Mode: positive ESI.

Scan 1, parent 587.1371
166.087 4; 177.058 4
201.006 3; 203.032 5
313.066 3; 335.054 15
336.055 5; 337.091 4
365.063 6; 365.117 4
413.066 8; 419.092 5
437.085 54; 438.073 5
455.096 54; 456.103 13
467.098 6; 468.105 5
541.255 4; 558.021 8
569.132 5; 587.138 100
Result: Likely Isovitexin 2''-O-arabinoside, O=c1cc(-c2ccc(O)cc2)oc2cc(O)c(C3OC(CO)C(O)C(O)C3OC3OCC(O)C(O)C3O)c(O)c12 or a close isomer (C26H28O14, [M+Na]+). (p = 0.79). It comes off at 3.9 min.
Peaks: 203.032 C9H8NaO4+; 335.054 C19H11O6+; 337.091 C16H17O8+; 365.063 C18H14NaO7+; 365.117 C25H17O3+; 413.066 C24H13O7+ (loss of C2H15NaO7); 419.092 C18H20NaO10+ (loss of C8H8O4); 467.098 C24H19O10+ (loss of C2H9NaO4); 587.138 C26H28NaO14+ precursor
Candidates for C26H28O14 [M+Na]+, with the chance of each: Isovitexin 2''-O-arabinoside, O=c1cc(-c2ccc(O)cc2)oc2cc(O)c(C3OC(CO)C(O)C(O)C3OC3OCC(O)C(O)C3O)c(O)c12, p=6%; O=c1cc(-c2ccc(O)cc2)oc2c(C3OC(CO)C(O)C(O)C3OC3OC(CO)C(O)C3O)c(O)cc(O)c12, p=5%; something else, p=89%

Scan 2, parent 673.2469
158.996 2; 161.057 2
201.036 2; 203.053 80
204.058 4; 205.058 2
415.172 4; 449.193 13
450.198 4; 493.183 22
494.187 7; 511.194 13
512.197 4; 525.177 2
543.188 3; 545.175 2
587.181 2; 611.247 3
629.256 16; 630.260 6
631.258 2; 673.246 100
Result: Tentatively CC1(C)OC2CC(=O)OCC23C1CC(=O)C1(C)C3CCC(C)(C(OC2OC(CO)C(O)C(O)C2O)c2ccoc2)C12OC2C(=O)O or a related isomer (C32H42O14, [M+Na]+). Likely class: Prenol lipids. (p = 0.56). It comes off at 4.0 min.
Peaks: 203.053 C6H12NaO6+; 493.183 C26H30NaO8+ (loss of C6H12O6); 629.256 C31H42NaO12+ (loss of CO2); 673.246 C32H42NaO14+ precursor
Candidates for C32H42O14 [M+Na]+, with the chance of each: CC1(C)OC2CC(=O)OCC23C1CC(=O)C1(C)C3CCC(C)(C(OC2OC(CO)C(O)C(O)C2O)c2ccoc2)C12OC2C(=O)O, p=56%; Ichangin 4-glucoside, CC(C)(O)C1CC(=O)C2(C)C(CCC3(C)C(c4ccoc4)OC(=O)C4OC432)C12COC(=O)CC2OC1OC(CO)C(O)C(O)C1O, p=5%; something else, p=39%

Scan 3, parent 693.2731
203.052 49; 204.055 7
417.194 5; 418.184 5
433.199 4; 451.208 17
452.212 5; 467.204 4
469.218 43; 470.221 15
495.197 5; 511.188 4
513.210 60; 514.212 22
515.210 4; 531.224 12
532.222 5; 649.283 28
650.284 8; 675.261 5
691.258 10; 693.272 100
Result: Tentatively CC(C)(O)C1CC(=O)C2(C)C(CCC(C)(C(OC3OC(CO)C(O)C(O)C3O)c3ccoc3)C23OC3C(=O)O)C1(C)C(O)CC(=O)O or a related isomer (C32H46O15, [M+Na]+). (p = 0.50). It comes off at 4.1 min.
Peaks: 203.052 C6H12NaO6+; 433.199 C25H30NaO5+; 451.208 C25H32NaO6+; 467.204 C25H32NaO7+; 469.218 C25H34NaO7+; 495.197 C26H32NaO8+ (loss of C6H14O7); 513.210 C26H34NaO9+ (loss of C6H12O6); 649.283 C31H46NaO13+ (loss of CO2); 675.261 C32H44NaO14+ (loss of H2O); 693.272 C32H46NaO15+ precursor

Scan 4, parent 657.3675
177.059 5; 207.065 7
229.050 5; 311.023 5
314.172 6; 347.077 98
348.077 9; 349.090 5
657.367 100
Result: Best ion formula, uncertain: C28H58NaO15+. This ion alone may not settle the call. It comes off at 4.2 min.

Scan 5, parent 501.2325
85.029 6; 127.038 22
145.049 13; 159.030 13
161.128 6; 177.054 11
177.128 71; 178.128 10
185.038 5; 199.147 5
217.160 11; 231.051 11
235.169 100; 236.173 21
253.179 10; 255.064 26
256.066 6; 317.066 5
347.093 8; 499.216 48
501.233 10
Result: Precursor loses C12H20O10 to 177.128. By mass alone: 161.128 C7H17N2O2+, 85.029 C4H5O2+. It comes off at 4.2 min.

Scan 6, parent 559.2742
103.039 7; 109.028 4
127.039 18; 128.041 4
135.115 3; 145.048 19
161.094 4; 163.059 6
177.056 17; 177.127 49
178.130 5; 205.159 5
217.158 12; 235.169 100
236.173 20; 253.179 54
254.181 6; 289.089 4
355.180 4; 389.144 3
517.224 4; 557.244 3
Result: Ion C27H43O12+, likely [M+H]+ of C27H42O12; structure open. (p = 0.87). It comes off at 4.2 min.
Peaks: 103.039 C4H7O3+; 127.039 C6H7O3+; 163.059 C6H11O5+; 177.127 C12H17O+; 217.158 C15H21O+; 235.169 C15H23O2+; 253.179 C15H25O3+

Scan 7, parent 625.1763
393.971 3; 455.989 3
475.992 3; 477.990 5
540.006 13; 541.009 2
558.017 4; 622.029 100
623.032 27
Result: The ion is C28H33O16+. Much of the strong signal is not assigned to this ion. It comes off at 4.2 min.

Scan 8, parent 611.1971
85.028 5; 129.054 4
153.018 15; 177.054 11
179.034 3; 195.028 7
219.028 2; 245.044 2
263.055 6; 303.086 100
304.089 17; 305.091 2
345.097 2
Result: Tentatively Hesperidin, COc1ccc(C2CC(=O)c3c(O)cc(OC4OC(COC5OC(C)C(O)C(O)C5O)C(O)C(O)C4O)cc3O2)cc1O or a related isomer (C28H34O15, [M+H]+). Likely class: Flavonoids. (p = 0.52). It comes off at 4.2 min.
Peaks: 85.028 C4H5O2+; 129.054 C6H9O3+; 153.018 C7H5O4+; 177.054 C10H9O3+; 195.028 C9H7O5+; 263.055 C13H11O6+; 303.086 C16H15O6+
Candidates for C28H34O15 [M+H]+, with the chance of each: Hesperidin, COc1ccc(C2CC(=O)c3c(O)cc(OC4OC(COC5OC(C)C(O)C(O)C5O)C(O)C(O)C4O)cc3O2)cc1O, p=52%; Neohesperidin, COc1ccc(C2CC(=O)c3c(O)cc(OC4OC(CO)C(O)C(O)C4OC4OC(C)C(O)C(O)C4O)cc3O2)cc1O, p=15%; something else, p=33%

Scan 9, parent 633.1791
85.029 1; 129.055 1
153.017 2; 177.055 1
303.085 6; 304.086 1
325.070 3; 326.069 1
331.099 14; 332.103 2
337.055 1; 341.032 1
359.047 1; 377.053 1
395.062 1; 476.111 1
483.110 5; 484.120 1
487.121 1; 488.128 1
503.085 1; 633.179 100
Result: Likely Neohesperidin, COc1ccc(C2CC(=O)c3c(O)cc(OC4OC(CO)C(O)C(O)C4OC4OC(C)C(O)C(O)C4O)cc3O2)cc1O or a close isomer (C28H34O15, [M+Na]+). Likely class: Flavonoids. (p = 0.87). It comes off at 4.3 min.
Peaks: 129.055 C6H9O3+; 153.017 C7H5O4+; 177.055 C10H9O3+; 303.085 C16H15O6+; 325.070 C18H13O6+; 331.099 C12H20NaO9+; 337.055 C15H13O9+; 341.032 C8H14NaO13+; 377.053 C8H18NaO15+; 395.062 C17H15O11+; 487.121 C22H24NaO11+ (loss of C6H10O4); 633.179 C28H34NaO15+ precursor
Candidates for C28H34O15 [M+Na]+, with the chance of each: Neohesperidin, COc1ccc(C2CC(=O)c3c(O)cc(OC4OC(CO)C(O)C(O)C4OC4OC(C)C(O)C(O)C4O)cc3O2)cc1O, p=9%; Hesperidin, COc1ccc(C2CC(=O)c3c(O)cc(OC4OC(COC5OC(C)C(O)C(O)C5O)C(O)C(O)C4O)cc3O2)cc1O, p=6%; COc1cc(C2CC(=O)c3c(O)cc(OC4OC(CO)C(O)C(O)C4OC4OC(C)C(O)C(O)C4O)cc3O2)ccc1O, p=6%; COc1ccc(C=CC(=O)c2c(O)cc(OC3OC(CO)C(O)C(O)C3OC3OC(C)C(O)C(O)C3O)cc2O)cc1O, p=6%; Clematin, COc1cc(C2CC(=O)c3c(O)cc(OC4OC(COC5OC(C)C(O)C(O)C5O)C(O)C(O)C4O)cc3O2)ccc1O, p=4%; something else, p=69%

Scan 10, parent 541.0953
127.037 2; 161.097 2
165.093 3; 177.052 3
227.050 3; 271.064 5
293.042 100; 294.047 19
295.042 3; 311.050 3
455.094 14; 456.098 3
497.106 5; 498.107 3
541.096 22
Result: Likely Malonylgenistin, O=C(O)CC(=O)OCC1OC(Oc2cc(O)c3c(=O)c(-c4ccc(O)cc4)coc3c2)C(O)C(O)C1O or a close isomer (C24H22O13, [M+Na]+). (p = 0.74). It comes off at 4.4 min.
Peaks: 293.042 C15H10NaO5+; 455.094 C21H20NaO10+ (loss of C3H2O3); 497.106 C23H22NaO11+ (loss of CO2); 541.096 C24H22NaO13+ precursor
Candidates for C24H22O13 [M+Na]+, with the chance of each: Malonylgenistin, O=C(O)CC(=O)OCC1OC(Oc2cc(O)c3c(=O)c(-c4ccc(O)cc4)coc3c2)C(O)C(O)C1O, p=23%; O=C(O)CC(=O)OCC1OC(Oc2cc(O)c3c(=O)cc(-c4ccc(O)cc4)oc3c2)C(O)C(O)C1O, p=16%; something else, p=61%

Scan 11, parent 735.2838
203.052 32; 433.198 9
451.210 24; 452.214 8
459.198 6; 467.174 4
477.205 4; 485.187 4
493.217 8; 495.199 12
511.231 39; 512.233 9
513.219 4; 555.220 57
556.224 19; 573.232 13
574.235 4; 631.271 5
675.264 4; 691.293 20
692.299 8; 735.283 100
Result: Tentatively Nomilinic acid glycoside, CC(=O)OC(CC(=O)O)C1(C)C(C(C)(C)O)CC(=O)C2(C)C1CCC(C)(C(OC1OC(CO)C(O)C(O)C1O)c1ccoc1)C21OC1C(=O)O or a related isomer (C34H48O16, [M+Na]+). (p = 0.52). It comes off at 4.5 min.
Peaks: 203.052 C6H12NaO6+; 433.198 C25H30NaO5+; 485.187 C19H33O14+; 493.217 C27H34NaO7+; 495.199 C26H32NaO8+; 513.219 C21H37O14+; 555.220 C28H36NaO10+ (loss of C6H12O6); 691.293 C33H48NaO14+ (loss of CO2); 735.283 C34H48NaO16+ precursor
Candidates for C34H48O16 [M+Na]+, with the chance of each: Nomilinic acid glycoside, CC(=O)OC(CC(=O)O)C1(C)C(C(C)(C)O)CC(=O)C2(C)C1CCC(C)(C(OC1OC(CO)C(O)C(O)C1O)c1ccoc1)C21OC1C(=O)O, p=15%; something else, p=85%

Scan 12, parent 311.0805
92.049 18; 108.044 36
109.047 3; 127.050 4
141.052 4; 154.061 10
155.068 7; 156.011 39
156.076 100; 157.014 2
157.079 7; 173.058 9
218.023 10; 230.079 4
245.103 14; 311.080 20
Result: [M+H]+ of C12H14N4O4S, probably Sulfadimethoxine, COc1cc(NS(=O)(=O)c2ccc(N)cc2)nc(OC)n1. Likely class: Benzene and substituted derivatives. (p = 0.79). It comes off at 4.6 min.
Peaks: 92.049 C6H6N+ from *c1ccc(N)cc1; 108.044 C6H6NO+; 154.061 C6H8N3O2+ from *Nc1cc(OC)nc(OC)n1; 156.011 C6H6NO2S+ from *S(=O)(=O)c1ccc(N)cc1; 156.076 C6H10N3O2+ from *Nc1cc(OC)nc(OC)n1; 218.023 C6H8N3O4S+ from *S(=O)(=O)Nc1cc(OC)nc(OC)n1; 245.103 C12H13N4O2+ (loss of H2O2S); 311.080 C12H15N4O4S+ precursor
Candidates for C12H14N4O4S [M+H]+, with the chance of each: Sulfadimethoxine, COc1cc(NS(=O)(=O)c2ccc(N)cc2)nc(OC)n1, p=79%; sulphamoprine, COc1cc(OC)nc(NS(=O)(=O)c2ccc(N)cc2)n1, p=9%; Sulfadoxine, COc1ncnc(NS(=O)(=O)c2ccc(N)cc2)c1OC, p=5%; something else, p=7%

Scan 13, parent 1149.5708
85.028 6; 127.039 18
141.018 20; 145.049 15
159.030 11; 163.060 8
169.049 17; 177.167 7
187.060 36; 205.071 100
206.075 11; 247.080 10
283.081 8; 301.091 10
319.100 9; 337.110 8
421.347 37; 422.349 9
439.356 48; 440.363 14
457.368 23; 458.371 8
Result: Tentatively CC(=O)OC1C(OC2OC(C)C(O)C(O)C2O)C(C)(C)CC2C3=CCC4C5(C)CCC(OC6OC(C(=O)O)C(O)C(OC7OC(CO)C(O)C7O)C6OC6OC(CO)C(O)C(O)C6O)C(C)(C)C5CCC4(C)C3(C)CC(O)C21CO or a related isomer (C55H88O25, [M+H]+). (p = 0.51). It comes off at 4.8 min.
Peaks: 85.028 C4H5O2+; 127.039 C6H7O3+; 141.018 C6H5O4+; 145.049 C6H9O4+; 163.060 C6H11O5+; 169.049 C8H9O4+; 187.060 C8H11O5+; 205.071 C8H13O6+; 247.080 C10H15O7+; 283.081 C13H15O7+; 301.091 C13H17O8+; 319.100 C13H19O9+; 421.347 C30H45O+; 439.356 C30H47O2+; 440.363 C30H48O2+•; 457.368 C30H49O3+

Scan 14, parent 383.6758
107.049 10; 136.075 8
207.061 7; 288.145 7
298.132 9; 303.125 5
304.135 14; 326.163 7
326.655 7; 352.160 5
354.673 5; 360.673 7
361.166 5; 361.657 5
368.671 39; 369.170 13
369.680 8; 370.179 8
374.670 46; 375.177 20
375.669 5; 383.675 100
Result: By mass alone: 136.075 C8H10NO+, 107.049 C7H7O+. It comes off at 5.0 min.

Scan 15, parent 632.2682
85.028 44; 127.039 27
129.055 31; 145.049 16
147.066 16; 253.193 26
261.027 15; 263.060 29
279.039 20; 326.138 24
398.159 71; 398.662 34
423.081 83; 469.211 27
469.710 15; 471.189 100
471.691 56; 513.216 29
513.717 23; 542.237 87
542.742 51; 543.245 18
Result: By mass alone: 147.066 C7H7N4+, 129.055 C6H9O3+, 127.039 C6H7O3+, 85.028 C4H5O2+. It comes off at 5.0 min.

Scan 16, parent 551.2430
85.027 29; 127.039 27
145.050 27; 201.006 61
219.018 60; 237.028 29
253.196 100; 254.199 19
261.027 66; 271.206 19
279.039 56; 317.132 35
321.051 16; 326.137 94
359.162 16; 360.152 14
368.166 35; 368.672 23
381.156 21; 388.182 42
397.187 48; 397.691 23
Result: By mass alone: 127.039 C6H7O3+. It comes off at 5.1 min.

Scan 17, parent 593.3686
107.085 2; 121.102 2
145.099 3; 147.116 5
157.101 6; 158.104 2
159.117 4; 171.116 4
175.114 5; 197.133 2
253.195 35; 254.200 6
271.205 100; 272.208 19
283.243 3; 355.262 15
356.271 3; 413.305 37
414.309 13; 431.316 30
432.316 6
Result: Tentatively CC1C2C(CC3C4CC=C5CC(O)CCC5(C)C4CCC32C)OC12CCC(C)(COC1OC(CO)C(O)C(O)C1O)O2 or a related isomer (C33H52O9, [M+H]+). Likely class: Steroids and steroid derivatives. (p = 0.50). It comes off at 5.1 min.
Peaks: 147.116 C11H15+; 157.101 C12H13+; 171.116 C13H15+; 253.195 C19H25+; 271.205 C19H27O+; 355.262 C24H35O2+; 413.305 C27H41O3+ (loss of C6H12O6); 431.316 C27H43O4+ (loss of C6H10O5)

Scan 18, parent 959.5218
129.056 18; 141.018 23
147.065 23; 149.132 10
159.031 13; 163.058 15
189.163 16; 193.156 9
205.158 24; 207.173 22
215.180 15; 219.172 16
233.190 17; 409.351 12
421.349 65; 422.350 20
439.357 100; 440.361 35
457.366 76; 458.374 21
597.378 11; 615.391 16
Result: Tentatively CC1OC(OC2C(OC3C(OC4CCC5(C)C(CCC6(C)C5CC=C5C7CC(C)(CO)CC(O)C7(C)CCC56C)C4(C)CO)OC(C(=O)O)C(O)C3O)OC(CO)C(O)C2O)C(O)C(O)C1O or a related isomer (C48H78O19, [M+H]+). (p = 0.53). It comes off at 5.1 min.
Peaks: 141.018 C6H5O4+; 147.065 C6H11O4+; 149.132 C11H17+; 189.163 C14H21+; 205.158 C14H21O+; 207.173 C14H23O+; 215.180 C16H23+; 233.190 C16H25O+; 439.357 C30H47O2+; 457.366 C30H49O3+; 458.374 C30H50O3+•; 597.378 C36H53O7+; 615.391 C29H59O13+
Candidates for C48H78O19 [M+H]+, with the chance of each: CC1OC(OC2C(OC3C(OC4CCC5(C)C(CCC6(C)C5CC=C5C7CC(C)(CO)CC(O)C7(C)CCC56C)C4(C)CO)OC(C(=O)O)C(O)C3O)OC(CO)C(O)C2O)C(O)C(O)C1O, p=26%; soyasaponin A3, CC1OC(OC2C(OC3C(OC4CCC5(C)C(CCC6(C)C5CC=C5C7CC(C)(C)C(O)C(O)C7(C)CCC56C)C4(C)CO)OC(C(=O)O)C(O)C3O)OC(CO)C(O)C2O)C(O)C(O)C1O, p=11%; CC1OC(OC2C(OC3C(OC4CCC5(C)C(CCC6(C)C5CC=C5C7CC(C)(CO)C(C)C(O)C7(C)CCC56C)C4CO)OC(C(=O)O)C(O)C3O)OC(CO)C(O)C2O)C(O)C(O)C1O, p=5%; something else, p=58%

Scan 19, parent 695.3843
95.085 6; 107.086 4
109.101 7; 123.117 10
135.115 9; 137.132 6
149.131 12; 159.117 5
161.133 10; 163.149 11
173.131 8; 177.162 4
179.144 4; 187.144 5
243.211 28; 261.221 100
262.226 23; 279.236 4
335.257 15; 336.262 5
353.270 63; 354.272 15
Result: Best ion formula, uncertain: C33H59O15+. (p = 0.55). It comes off at 5.7 min.
Peaks: 95.085 C7H11+; 109.101 C8H13+; 123.117 C9H15+; 137.132 C10H17+; 159.117 C12H15+; 173.131 C13H17+; 243.211 C18H27+; 261.221 C18H29O+; 335.257 C21H35O3+; 353.270 C21H37O4+

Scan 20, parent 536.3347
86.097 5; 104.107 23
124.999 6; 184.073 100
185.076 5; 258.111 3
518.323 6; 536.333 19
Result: Tentatively the lipid LPC 18:2;O (C26H50NO8P, [M+H]+). (p = 0.94). It comes off at 5.7 min.
Peaks: 86.097 C5H12N+; 104.107 C5H14NO+; 124.999 C2H6O4P+; 184.073 C5H15NO4P+; 518.323 C26H49NO7P+ (loss of H2O); 536.333 C26H51NO8P+ precursor

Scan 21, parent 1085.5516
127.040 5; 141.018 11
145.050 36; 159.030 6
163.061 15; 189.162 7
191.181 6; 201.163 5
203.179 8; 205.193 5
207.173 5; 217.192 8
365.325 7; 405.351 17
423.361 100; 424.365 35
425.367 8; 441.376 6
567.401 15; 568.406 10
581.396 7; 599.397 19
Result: Ion C54H85O22+, likely [M+H]+ of C54H84O22; structure open. Likely class: Prenol lipids. This ion alone may not settle the call. (p = 0.86). It comes off at 6.1 min.
Peaks: 141.018 C6H5O4+; 145.050 C6H9O4+; 201.163 C15H21+; 203.179 C15H23+; 207.173 C14H23O+; 405.351 C30H45+; 423.361 C30H47O+; 599.397 C29H59O12+

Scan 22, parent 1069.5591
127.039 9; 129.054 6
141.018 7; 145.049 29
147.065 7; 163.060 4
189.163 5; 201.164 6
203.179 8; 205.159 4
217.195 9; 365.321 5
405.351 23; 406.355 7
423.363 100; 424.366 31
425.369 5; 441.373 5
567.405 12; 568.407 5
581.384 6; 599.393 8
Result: Likely Soyasaponin bg, CC1=C(O)C(=O)CC(OC2CC(C)(C)CC3C4=CCC5C6(C)CCC(OC7OC(C(=O)O)C(O)C(O)C7OC7OC(CO)C(O)C(O)C7OC7OC(C)C(O)C(O)C7O)C(C)(CO)C6CCC5(C)C4(C)CCC23C)O1 or a close isomer (C54H84O21, [M+H]+). (p = 0.72). It comes off at 6.2 min.
Peaks: 127.039 C6H7O3+; 129.054 C6H9O3+; 141.018 C6H5O4+; 145.049 C6H9O4+; 147.065 C6H11O4+; 189.163 C14H21+; 201.164 C15H21+; 203.179 C15H23+; 205.159 C14H21O+; 217.195 C16H25+; 365.321 C27H41+; 405.351 C30H45+; 423.363 C30H47O+; 441.373 C30H49O2+; 599.393 C36H55O7+
Candidates for C54H84O21 [M+H]+, with the chance of each: Soyasaponin bg, CC1=C(O)C(=O)CC(OC2CC(C)(C)CC3C4=CCC5C6(C)CCC(OC7OC(C(=O)O)C(O)C(O)C7OC7OC(CO)C(O)C(O)C7OC7OC(C)C(O)C(O)C7O)C(C)(CO)C6CCC5(C)C4(C)CCC23C)O1, p=72%; something else, p=28%

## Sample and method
Source given for the study: food metagenome
Instrument: maXis
Method: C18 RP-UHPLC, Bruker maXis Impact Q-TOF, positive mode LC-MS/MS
Material: food and beverage
Extract: ethanol
Project: Global Foodomics dataset 3500
Repository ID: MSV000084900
